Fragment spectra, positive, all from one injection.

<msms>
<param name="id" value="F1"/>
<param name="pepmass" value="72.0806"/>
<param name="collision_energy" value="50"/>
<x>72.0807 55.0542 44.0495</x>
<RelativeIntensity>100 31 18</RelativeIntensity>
<annotation>"C4H10N+ precursor" "C4H7+" "C2H6N+"</annotation>
</msms>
C4H10N+; most likely C4H9N as [M+H]+. No structure assigned. (p = 0.88). Observed at 716 s.
Chance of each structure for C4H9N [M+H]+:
  Pyrrolidine, C1CCNC1 (0.18)
  butan-1-imine, CCCC=N (0.03)
  other (0.79)

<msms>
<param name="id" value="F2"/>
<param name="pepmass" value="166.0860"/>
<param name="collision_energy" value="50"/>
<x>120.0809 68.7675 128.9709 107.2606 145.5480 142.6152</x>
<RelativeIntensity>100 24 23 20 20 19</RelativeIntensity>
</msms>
Composition C9H12NO2+; not identified further. This scan alone may not settle the call. Some main peaks are unassigned, so the spectrum may be mixed. Observed at 713 s.

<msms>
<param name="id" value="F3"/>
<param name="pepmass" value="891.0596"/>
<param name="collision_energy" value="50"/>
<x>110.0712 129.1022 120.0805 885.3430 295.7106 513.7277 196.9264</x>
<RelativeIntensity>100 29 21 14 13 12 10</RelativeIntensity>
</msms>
Low-mass fragments fit 129.1022 C6H13N2O+, 120.0805 C8H10N+, 110.0712 C5H8N3+. Formula: undetermined. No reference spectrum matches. The spectrum may be mixed. Observed at 709 s.

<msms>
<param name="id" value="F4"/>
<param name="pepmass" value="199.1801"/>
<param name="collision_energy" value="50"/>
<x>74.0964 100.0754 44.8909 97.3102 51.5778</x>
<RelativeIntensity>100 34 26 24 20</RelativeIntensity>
<annotation>"C4H12N+" "C5H10NO+" "" "" ""</annotation>
</msms>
C11H23N2O+; most likely C11H22N2O as [M+H]+. No structure assigned. Likely class: Organic carbonic acids and derivatives. (p = 0.89). Observed at 713 s.
Chance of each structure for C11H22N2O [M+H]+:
  3-cyclohexyl-1,1-diethylurea, CCN(CC)C(=O)NC1CCCCC1 (0.22)
  other (0.78)

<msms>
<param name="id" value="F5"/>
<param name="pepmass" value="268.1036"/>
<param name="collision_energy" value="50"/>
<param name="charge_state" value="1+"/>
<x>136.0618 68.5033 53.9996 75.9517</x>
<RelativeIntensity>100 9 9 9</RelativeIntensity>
<annotation>"C5H6N5+" "" "" ""</annotation>
</msms>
Composition C10H14N5O4+; not identified further. (p = 0.96). Observed at 712 s.
Chance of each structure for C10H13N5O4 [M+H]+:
  2-(hydroxymethyl)-5-(2-imino-1H-purin-9-yl)oxolane-3,4-diol, N=c1nc2c(c[nH]1)ncn2C1OC(CO)C(O)C1O (0.16)
  Adenosine, Nc1ncnc2c1ncn2C1OC(CO)C(O)C1O (0.05)
  2-(6-aminopurin-9-yl)oxane-3,4,5-triol, Nc1ncnc2c1ncn2C1OCC(O)C(O)C1O (0.05)
  other (0.74)

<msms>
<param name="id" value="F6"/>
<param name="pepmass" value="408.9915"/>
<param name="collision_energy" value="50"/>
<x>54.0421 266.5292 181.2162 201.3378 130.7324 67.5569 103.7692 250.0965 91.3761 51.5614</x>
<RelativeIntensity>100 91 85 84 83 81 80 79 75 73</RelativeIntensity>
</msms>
Composition C10H12KN4NaO8P+; not identified further. This ion alone may not settle the call. Some main peaks are unassigned, so the spectrum may be mixed. Observed at 711 s.

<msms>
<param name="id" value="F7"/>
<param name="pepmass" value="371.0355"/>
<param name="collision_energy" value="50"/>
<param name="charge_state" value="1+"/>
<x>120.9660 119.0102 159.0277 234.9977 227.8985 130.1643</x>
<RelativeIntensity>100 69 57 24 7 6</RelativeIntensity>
<annotation>"" "C5H4NaO2+" "" "" "" ""</annotation>
</msms>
[M+Na]+ of C10H13N4O8P, probably Inosine-5'-monophosphate, O=c1nc[nH]c2c1ncn2C1OC(COP(=O)(O)O)C(O)C1O. Likely class: Purine nucleotides. (p = 0.74). Observed at 714 s.
Chance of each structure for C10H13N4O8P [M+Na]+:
  Inosine-5'-monophosphate, O=c1nc[nH]c2c1ncn2C1OC(COP(=O)(O)O)C(O)C1O (0.74)
  other (0.26)

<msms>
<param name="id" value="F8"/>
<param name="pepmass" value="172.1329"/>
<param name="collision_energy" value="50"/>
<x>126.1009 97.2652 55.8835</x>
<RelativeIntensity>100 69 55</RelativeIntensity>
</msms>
Composition C9H18NO2+; not identified further. This scan alone may not settle the call. Some main peaks are unassigned, so the spectrum may be mixed. Observed at 712 s.

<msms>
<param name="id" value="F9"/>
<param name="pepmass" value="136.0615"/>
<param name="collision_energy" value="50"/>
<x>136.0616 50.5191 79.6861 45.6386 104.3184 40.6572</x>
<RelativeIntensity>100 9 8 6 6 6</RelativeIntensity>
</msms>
Composition C5H6N5+; not identified further. This scan alone may not settle the call. Observed at 713 s.

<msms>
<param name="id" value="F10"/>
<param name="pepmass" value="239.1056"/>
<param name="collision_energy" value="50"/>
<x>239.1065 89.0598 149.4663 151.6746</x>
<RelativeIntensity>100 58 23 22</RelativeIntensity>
<annotation>"C8H19N2O4S+ precursor" "C4H9O2+" "" ""</annotation>
</msms>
C8H19N2O4S+; most likely C8H18N2O4S as [M+H]+. No structure assigned. This scan alone may not settle the call. (p = 0.78) The spectrum may be mixed. Observed at 713 s.
Chance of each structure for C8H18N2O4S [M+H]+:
  4-(2-Hydroxyethyl)-1-piperazineethanesulfonic acid, O=S(=O)(O)CCN1CCN(CCO)CC1 (0.29)
  other (0.71)

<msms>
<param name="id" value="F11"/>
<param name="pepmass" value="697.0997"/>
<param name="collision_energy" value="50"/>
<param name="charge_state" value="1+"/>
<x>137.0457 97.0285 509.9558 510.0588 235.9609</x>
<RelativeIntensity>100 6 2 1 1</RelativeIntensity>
<annotation>"C5H5N4O+" "C5H5O2+" "" "" ""</annotation>
</msms>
Composition C20H27N8O16P2+; not identified further. This scan alone may not settle the call. (p = 0.97). Observed at 714 s.
Chance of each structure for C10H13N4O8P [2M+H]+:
  Inosine-5'-monophosphate, O=c1nc[nH]c2c1ncn2C1OC(COP(=O)(O)O)C(O)C1O (0.30)
  other (0.70)

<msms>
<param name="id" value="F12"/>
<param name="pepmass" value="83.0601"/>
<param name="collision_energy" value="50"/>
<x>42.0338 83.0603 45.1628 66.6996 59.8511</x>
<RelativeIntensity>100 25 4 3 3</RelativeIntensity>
<annotation>"C2H4N+" "C4H7N2+ precursor" "" "" ""</annotation>
</msms>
Composition C4H7N2+; not identified further. This scan alone may not settle the call. (p = 0.97). Observed at 714 s.

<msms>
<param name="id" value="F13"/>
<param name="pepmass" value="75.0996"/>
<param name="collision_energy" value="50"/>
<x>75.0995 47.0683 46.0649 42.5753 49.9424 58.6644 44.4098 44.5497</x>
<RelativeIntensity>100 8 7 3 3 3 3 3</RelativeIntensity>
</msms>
Composition C4H12N+; not identified further. The selected precursor is its M+1 isotope peak. Observed at 716 s.

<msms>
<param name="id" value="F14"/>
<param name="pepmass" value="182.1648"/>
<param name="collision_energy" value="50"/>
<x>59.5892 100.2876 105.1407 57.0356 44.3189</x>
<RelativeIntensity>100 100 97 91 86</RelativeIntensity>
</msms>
Ion formula probably C10H20N3+. This scan alone may not settle the call. Some main peaks are unassigned, so the spectrum may be mixed. Observed at 716 s.

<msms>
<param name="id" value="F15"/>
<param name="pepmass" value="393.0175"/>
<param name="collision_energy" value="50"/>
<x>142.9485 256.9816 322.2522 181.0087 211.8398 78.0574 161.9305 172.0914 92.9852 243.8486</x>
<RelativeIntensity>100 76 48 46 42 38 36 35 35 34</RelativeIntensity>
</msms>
Reads as inorganic or metal-containing ion. (p = 0.65). Observed at 712 s.

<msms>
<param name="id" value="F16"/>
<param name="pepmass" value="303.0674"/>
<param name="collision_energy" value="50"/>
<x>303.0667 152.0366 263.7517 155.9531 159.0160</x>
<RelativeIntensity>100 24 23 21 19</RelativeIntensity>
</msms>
Composition C8H19N2O6S2+; not identified further. This scan alone may not settle the call. Observed at 710 s.

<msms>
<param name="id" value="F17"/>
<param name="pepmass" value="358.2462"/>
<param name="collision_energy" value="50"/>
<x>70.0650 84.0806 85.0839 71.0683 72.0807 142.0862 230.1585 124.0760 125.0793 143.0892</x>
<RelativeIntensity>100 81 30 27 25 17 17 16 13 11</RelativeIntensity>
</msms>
Low-mass fragments fit 142.0862 C7H12NO2+, 124.0760 C7H10NO+, 84.0806 C5H10N+, 72.0807 C4H10N+, 70.0650 C4H8N+. Formula: undetermined. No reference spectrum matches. The spectrum may be mixed. Observed at 712 s.

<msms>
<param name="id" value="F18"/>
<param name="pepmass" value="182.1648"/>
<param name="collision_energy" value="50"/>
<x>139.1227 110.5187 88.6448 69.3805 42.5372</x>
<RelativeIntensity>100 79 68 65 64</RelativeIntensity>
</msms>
Composition C10H20N3+; not identified further. This scan alone may not settle the call. Some main peaks are unassigned, so the spectrum may be mixed. Observed at 710 s.

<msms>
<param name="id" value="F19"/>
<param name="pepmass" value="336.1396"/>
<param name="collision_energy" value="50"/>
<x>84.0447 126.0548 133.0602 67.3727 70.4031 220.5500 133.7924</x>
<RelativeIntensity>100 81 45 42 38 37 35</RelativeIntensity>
<annotation>"C4H6NO+" "C6H8NO2+" "C4H9N2O3+" "" "" "" ""</annotation>
</msms>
[M+H]+ of C12H21N3O8; best candidate, uncertain: Aspartylglycosamine, CC(=O)NC1C(NC(=O)CC(N)C(=O)O)OC(CO)C(O)C1O. (p = 0.64). Observed at 715 s.
Chance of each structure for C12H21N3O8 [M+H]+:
  Aspartylglycosamine, CC(=O)NC1C(NC(=O)CC(N)C(=O)O)OC(CO)C(O)C1O (0.64)
  CC(=O)C1(NC(=O)CC(N)C(=O)O)OC(CO)C(O)C(O)C1N (0.04)
  other (0.32)

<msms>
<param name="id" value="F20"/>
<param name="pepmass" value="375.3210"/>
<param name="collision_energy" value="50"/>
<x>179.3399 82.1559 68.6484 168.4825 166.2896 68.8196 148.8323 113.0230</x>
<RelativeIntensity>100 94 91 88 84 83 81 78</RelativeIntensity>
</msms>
Ion formula probably C20H43N2O4+. This scan alone may not settle the call. Some main peaks are unassigned, so the spectrum may be mixed. Observed at 712 s.

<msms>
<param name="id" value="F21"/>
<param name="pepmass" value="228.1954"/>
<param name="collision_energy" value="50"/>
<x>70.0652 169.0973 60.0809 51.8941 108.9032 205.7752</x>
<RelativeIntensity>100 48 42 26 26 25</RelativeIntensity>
<annotation>"C4H8N+" "" "C3H10N+" "" "" ""</annotation>
</msms>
C13H26NO2+; most likely C13H25NO2 as [M+H]+. No structure assigned. (p = 0.72) The spectrum may be mixed. Observed at 712 s.

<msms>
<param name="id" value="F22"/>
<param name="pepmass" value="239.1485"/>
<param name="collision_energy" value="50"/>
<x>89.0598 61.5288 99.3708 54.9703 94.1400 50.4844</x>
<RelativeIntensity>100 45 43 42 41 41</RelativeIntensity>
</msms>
Composition C10H23O6+; not identified further. This scan alone may not settle the call. Observed at 714 s.

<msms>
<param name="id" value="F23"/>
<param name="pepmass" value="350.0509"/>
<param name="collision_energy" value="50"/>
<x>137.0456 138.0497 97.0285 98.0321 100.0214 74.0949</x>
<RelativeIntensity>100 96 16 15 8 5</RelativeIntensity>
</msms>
Ranked ion formulas (unconfirmed): C16H16NO4S2+, score 0.88. The first would be C16H15NO4S2 as [M+H]+. If C16H16NO4S2+: fragment formulas: 100.0214 C4H6NS+, 97.0285 C5H5O2+. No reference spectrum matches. The spectrum may be mixed. Observed at 712 s.

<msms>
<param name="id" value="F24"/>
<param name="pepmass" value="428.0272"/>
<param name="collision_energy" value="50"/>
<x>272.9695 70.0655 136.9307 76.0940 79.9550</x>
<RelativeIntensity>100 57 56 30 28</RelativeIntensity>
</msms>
Reads as inorganic or metal-containing ion. (p = 0.65) The spectrum may be mixed. Observed at 711 s.

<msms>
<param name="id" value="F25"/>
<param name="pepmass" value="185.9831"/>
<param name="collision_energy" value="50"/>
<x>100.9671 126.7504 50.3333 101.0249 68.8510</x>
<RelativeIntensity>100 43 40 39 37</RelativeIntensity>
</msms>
Reads as inorganic or metal-containing ion. This scan alone may not settle the call. (p = 0.78). Observed at 710 s.

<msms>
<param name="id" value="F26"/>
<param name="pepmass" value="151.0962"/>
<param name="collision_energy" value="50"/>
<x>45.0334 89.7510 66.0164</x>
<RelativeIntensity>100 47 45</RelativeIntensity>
<annotation>"C2H5O+" "" ""</annotation>
</msms>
Composition C6H15O4+; not identified further. (p = 0.99). Observed at 712 s.
Chance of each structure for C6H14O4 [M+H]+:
  Triethylene glycol, OCCOCCOCCO (0.13)
  2,4-dimethoxybutane-1,3-diol, COCC(O)C(CO)OC (0.04)
  other (0.83)

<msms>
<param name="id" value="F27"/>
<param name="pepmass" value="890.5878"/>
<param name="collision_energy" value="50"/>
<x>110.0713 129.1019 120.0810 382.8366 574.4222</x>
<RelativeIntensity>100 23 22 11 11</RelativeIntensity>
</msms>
Low-mass fragments fit 129.1019 C6H13N2O+, 120.0810 C8H10N+, 110.0713 C5H8N3+. Formula: undetermined. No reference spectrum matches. Observed at 714 s.

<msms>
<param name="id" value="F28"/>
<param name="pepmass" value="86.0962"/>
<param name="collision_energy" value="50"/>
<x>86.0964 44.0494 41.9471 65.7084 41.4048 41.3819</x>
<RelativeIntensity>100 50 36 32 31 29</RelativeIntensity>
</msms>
Composition C5H12N+; not identified further. This scan alone may not settle the call. Observed at 713 s.

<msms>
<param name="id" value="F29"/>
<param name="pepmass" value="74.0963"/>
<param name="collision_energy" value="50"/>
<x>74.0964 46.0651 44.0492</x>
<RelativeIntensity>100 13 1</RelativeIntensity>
<annotation>"C4H12N+ precursor" "C2H8N+" "C2H6N+"</annotation>
</msms>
Composition C4H12N+; not identified further. Likely class: Organonitrogen compounds. May be an in-source fragment. (p = 1.00). Observed at 715 s.

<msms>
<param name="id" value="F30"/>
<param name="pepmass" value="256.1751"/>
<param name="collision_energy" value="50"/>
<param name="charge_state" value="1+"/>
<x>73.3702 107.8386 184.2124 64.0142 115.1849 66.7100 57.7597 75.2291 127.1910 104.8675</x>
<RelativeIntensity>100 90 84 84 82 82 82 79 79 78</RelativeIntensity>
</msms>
Composition C10H26NO6+; not identified further. This ion alone may not settle the call. Some main peaks are unassigned, so the spectrum may be mixed. Observed at 715 s.

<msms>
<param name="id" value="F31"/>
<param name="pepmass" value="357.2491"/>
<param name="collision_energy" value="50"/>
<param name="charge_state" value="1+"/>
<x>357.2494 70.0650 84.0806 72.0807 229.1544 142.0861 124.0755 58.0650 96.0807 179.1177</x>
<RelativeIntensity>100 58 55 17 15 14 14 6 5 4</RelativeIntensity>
<annotation>"C17H33N4O4+ precursor" "C4H8N+" "C5H10N+" "C4H10N+" "C11H21N2O3+" "C7H12NO2+" "C7H10NO+" "C3H8N+" "C6H10N+" "C10H15N2O+"</annotation>
</msms>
C17H33N4O4+; most likely C17H32N4O4 as [M+H]+. No structure assigned. This spectrum alone may not be enough to confirm it. (p = 0.70). Observed at 711 s.

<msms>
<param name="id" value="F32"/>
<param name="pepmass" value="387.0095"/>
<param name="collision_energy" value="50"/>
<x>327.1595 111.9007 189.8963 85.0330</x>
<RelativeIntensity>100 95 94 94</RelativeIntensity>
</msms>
Composition C10H13KN4O8P+; not identified further. This ion alone may not settle the call. Some main peaks are unassigned, so the spectrum may be mixed. Observed at 712 s.

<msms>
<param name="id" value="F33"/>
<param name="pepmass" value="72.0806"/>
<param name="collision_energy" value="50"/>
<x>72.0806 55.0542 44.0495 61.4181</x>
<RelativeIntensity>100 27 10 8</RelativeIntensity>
<annotation>"C4H10N+ precursor" "C4H7+" "C2H6N+" ""</annotation>
</msms>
C4H10N+; most likely C4H9N as [M+H]+. No structure assigned. (p = 0.88). Observed at 712 s.
Chance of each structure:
  Pyrrolidine, C1CCNC1 as [M+H]+ (0.22)
  1-aminobutan-2-ol, CCC(O)CN as [M+H-H2O]+ (0.03)
  other (0.75)

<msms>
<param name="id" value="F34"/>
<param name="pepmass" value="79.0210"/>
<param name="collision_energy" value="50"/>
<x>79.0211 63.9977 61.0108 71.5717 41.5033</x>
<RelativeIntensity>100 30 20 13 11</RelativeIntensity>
<annotation>"C2H7OS+ precursor" "" "C2H5S+" "" ""</annotation>
</msms>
[M+H]+ of C2H6OS, probably Dimethyl sulfoxide, C[S+](C)[O-]. (p = 0.90). Observed at 713 s.
Chance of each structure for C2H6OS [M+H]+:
  Dimethyl sulfoxide, C[S+](C)[O-] (0.90)
  other (0.10)

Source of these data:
Species: Plasmodium falciparum in human red blood cells
Acquired on: Thermo Orbitrap Exploris 240
Treatment: vehicle (DMSO)
Time: 12 h
Strain: PfD7-GFP
Material: red blood cells
Health: infected
Sample: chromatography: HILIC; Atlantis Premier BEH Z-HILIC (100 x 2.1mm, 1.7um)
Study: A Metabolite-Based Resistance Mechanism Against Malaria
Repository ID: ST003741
